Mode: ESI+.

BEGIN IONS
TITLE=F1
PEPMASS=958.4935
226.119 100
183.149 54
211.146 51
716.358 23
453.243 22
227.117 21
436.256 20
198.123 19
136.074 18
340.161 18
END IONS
Unassigned. It comes off at 5.0 min.

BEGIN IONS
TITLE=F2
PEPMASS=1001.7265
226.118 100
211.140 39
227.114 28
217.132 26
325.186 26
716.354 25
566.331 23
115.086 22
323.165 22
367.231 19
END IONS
Fragments with one fitting formula: 115.086 C5H11N2O+. It comes off at 5.3 min.

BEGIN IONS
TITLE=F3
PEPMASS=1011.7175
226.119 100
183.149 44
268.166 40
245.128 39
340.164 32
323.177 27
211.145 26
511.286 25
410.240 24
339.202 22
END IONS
No annotation. It comes off at 5.2 min.

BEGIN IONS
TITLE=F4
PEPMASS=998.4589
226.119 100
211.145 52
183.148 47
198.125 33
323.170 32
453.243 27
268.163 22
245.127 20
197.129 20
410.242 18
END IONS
Unassigned. It comes off at 5.1 min.

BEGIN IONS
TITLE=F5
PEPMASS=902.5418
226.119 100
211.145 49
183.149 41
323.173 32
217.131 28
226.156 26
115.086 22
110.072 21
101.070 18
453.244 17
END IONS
Fragments with one fitting formula: 115.086 C5H11N2O+, 101.070 C4H9N2O+. It comes off at 5.0 min.

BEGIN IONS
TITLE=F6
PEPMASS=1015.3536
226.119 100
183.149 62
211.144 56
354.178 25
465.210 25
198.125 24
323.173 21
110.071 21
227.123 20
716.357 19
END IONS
Fragments with one fitting formula: 110.071 C5H8N3+. It comes off at 5.1 min.

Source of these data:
Species: Homo sapiens
Mass spectrometer: maXis
Study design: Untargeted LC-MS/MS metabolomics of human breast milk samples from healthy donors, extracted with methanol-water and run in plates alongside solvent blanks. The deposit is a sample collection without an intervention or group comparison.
Clinical group: healthy
Material: breast milk
Extract: methanol-water (4:1)
Method: positive ESI, C18 RP-UPLC, maXis Impact, 10 uL injection
Keywords: breast milk, GNPS, SEED CMI
